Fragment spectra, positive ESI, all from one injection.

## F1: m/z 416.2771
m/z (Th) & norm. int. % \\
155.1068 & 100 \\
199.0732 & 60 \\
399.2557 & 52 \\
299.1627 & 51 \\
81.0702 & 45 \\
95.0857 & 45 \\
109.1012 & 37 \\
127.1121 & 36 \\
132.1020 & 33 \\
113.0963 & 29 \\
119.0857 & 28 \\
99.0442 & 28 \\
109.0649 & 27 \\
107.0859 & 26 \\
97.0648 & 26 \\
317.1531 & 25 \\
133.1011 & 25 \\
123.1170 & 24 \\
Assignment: Low-mass fragments fit 155.1068 C9H15O2+, 132.1020 C6H14NO2+, 127.1121 C8H15O+, 119.0857 C9H11+, 113.0963 C7H13O+, 109.1012 C8H13+, 95.0857 C7H11+, 81.0702 C6H9+. Retention time: 620 s.

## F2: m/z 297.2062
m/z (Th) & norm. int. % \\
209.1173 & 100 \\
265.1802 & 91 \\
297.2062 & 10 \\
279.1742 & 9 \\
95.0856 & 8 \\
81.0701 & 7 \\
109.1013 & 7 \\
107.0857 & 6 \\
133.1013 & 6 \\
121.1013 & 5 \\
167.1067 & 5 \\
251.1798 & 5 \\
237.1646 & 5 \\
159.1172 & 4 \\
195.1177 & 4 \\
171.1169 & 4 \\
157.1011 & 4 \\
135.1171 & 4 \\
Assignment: C17H29O4+; most likely C17H28O4 as [M+H]+. No structure assigned. (p = 0.70). Retention time: 623 s.

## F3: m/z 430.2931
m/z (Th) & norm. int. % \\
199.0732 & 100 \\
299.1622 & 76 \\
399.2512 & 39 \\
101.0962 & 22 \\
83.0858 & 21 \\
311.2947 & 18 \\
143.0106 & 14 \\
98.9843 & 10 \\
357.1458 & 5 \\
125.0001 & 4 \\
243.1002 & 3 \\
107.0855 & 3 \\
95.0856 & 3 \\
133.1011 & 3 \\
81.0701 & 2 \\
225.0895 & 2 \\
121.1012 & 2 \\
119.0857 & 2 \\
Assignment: Ion formula probably C19H45NO7P+. (p = 0.55). Retention time: 620 s.

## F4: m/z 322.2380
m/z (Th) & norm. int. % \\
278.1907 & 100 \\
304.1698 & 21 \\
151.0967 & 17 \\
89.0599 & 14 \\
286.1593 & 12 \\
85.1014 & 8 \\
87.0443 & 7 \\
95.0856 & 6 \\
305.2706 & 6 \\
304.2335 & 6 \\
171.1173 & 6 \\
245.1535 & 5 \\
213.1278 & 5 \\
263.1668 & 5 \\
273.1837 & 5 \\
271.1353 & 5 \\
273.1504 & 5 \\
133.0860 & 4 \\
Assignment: C19H32NO3+; most likely C19H28O3 as [M+NH4]+. No structure assigned. Some main peaks are unassigned, so the spectrum may be mixed. Retention time: 616 s.

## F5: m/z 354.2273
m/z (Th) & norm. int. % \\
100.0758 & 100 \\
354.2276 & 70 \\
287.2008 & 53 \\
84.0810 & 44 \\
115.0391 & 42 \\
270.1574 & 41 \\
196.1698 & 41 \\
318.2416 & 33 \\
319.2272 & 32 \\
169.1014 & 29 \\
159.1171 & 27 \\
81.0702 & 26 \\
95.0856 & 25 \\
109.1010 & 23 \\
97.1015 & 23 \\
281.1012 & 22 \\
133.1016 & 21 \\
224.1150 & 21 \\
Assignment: Ion formula probably C19H32NO5+. This scan alone may not settle the call. (p = 0.89). Retention time: 622 s.

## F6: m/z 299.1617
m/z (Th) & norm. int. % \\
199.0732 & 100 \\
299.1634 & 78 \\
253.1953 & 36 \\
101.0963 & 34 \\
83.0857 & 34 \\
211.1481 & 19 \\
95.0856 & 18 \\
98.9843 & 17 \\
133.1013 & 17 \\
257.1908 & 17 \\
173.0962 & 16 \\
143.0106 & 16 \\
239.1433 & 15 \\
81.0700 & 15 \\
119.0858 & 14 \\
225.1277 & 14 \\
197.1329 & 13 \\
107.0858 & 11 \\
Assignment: [M+H]+ of C12H27O6P; probably Bis(2-butoxyethyl) hydrogen phosphate, CCCCOCCOP(=O)(O)OCCOCCCC or a near isomer. (p = 0.80). Retention time: 621 s.
Structure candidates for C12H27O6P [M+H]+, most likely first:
  Bis(2-butoxyethyl) hydrogen phosphate, CCCCOCCOP(=O)(O)OCCOCCCC (30%)
  none of these (70%)

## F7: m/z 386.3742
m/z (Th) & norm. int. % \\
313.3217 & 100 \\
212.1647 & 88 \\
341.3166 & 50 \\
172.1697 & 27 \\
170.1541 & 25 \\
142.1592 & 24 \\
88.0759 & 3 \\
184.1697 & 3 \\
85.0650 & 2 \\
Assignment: Ion formula probably C22H48N3O2+. (p = 0.85). Retention time: 628 s.

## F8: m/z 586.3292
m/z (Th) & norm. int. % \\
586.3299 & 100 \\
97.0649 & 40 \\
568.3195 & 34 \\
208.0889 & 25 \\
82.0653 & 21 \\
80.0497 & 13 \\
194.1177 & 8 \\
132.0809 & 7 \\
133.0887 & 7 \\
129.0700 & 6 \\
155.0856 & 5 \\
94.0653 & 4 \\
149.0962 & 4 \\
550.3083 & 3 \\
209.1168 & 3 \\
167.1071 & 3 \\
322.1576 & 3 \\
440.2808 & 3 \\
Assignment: Tentative formulas, best first: C33H49NO6P+ (97% of fragment height). Precursor loses H2O to 568.3195. Low-mass fragments fit 155.0856 C12H11+, 149.0962 C10H13O+, 132.0809 C9H10N+, 129.0700 C10H9+, 97.0649 C6H9O+, 94.0653 C6H8N+, 82.0653 C5H8N+, 80.0497 C5H6N+. Retention time: 620 s.

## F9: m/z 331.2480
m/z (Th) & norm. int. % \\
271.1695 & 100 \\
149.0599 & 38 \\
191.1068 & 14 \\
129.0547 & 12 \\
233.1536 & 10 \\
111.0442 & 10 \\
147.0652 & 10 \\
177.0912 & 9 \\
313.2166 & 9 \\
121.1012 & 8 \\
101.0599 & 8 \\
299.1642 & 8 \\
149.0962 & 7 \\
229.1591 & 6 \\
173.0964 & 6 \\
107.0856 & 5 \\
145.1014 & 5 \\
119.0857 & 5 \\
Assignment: Ion formula probably C18H35O5+. Some main peaks are unassigned, so the spectrum may be mixed. Retention time: 616 s.

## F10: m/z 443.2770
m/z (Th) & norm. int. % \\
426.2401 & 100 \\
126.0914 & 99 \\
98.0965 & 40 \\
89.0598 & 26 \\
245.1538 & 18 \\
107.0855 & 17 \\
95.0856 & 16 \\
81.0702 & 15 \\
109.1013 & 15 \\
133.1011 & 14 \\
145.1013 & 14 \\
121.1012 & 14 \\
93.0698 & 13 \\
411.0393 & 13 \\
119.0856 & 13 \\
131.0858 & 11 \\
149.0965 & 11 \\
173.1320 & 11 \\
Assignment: Composition C20H44O8P+; not identified further. This scan alone may not settle the call. Retention time: 621 s.

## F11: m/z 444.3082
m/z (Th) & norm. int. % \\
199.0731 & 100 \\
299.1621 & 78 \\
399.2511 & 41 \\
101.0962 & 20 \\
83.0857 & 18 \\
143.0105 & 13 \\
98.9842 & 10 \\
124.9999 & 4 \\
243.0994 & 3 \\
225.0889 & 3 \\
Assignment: C20H47NO7P+; most likely C20H43O7P as [M+NH4]+. No structure assigned. (p = 0.85). Retention time: 620 s.
Structure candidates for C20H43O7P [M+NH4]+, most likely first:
  CCCCCCOCCOP(=O)(OCCOCCCC)OCCOCCCC (in silico) (10%)
  none of these (90%)

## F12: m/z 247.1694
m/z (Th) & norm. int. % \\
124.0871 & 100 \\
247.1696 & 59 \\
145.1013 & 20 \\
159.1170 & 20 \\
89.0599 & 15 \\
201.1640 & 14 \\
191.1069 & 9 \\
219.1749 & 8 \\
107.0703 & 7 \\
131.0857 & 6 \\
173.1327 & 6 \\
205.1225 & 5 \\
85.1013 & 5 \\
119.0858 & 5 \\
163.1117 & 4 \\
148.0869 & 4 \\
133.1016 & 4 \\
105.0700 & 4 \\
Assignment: Composition C16H23O2+; not identified further. Retention time: 616 s.

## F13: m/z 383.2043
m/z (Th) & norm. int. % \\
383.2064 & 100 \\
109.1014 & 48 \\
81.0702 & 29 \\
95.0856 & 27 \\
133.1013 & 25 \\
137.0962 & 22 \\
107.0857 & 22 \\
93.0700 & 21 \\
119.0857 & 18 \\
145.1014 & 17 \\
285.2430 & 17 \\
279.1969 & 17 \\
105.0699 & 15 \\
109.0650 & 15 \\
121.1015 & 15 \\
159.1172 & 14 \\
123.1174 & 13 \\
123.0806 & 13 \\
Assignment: [M+Na]+ of C18H32O7; a weak lead is Tributyl citrate, CCCCOC(=O)CC(O)(CC(=O)OCCCC)C(=O)OCCCC or something close to it. This ion alone may not settle the call. (p = 0.63). Retention time: 628 s.

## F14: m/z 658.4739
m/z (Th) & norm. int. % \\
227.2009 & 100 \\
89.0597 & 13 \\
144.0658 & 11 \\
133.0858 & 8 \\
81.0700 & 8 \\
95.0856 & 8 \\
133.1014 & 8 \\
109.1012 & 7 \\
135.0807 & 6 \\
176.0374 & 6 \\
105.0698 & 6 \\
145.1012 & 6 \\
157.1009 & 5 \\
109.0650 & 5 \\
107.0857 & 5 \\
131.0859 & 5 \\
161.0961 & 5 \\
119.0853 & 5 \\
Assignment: [M+NH4]+ of C32H64O12; probably CCCCCCCCCCCC(=O)OCCOCCOCCOCCOCCOCCOCCOCCOCCOCCO or a near isomer. This scan alone may not settle the call. (p = 0.70). Retention time: 626 s.
Structure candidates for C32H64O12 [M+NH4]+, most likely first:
  CCCCCCCCCCCC(=O)OCCOCCOCCOCCOCCOCCOCCOCCOCCOCCO (70%)
  none of these (30%)

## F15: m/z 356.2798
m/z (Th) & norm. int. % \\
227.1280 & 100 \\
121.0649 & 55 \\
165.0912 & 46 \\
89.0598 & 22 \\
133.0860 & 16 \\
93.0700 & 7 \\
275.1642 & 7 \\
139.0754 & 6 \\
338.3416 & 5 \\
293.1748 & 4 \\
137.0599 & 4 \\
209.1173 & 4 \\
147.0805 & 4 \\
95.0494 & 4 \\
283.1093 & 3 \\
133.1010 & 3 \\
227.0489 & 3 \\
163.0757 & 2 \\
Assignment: [M+NH4]+ of C20H34O4; best candidate, uncertain: CC(C)(C)CC(C)(C)c1ccc(OCCOCCOCCO)cc1. (p = 0.62). Retention time: 619 s.
Structure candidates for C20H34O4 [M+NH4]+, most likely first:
  CC(C)(C)CC(C)(C)c1ccc(OCCOCCOCCO)cc1 (62%)
  CCCCCC(C)(C)c1ccc(OCCOCCOCCO)cc1 (6%)
  none of these (32%)

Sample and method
Source given for the study: Ocean Environmental Samples
MS platform: Q Exactive
Method: Q Exactive LC-MS
Study: 220420 PlumesBlooms EnvMetabOrbi
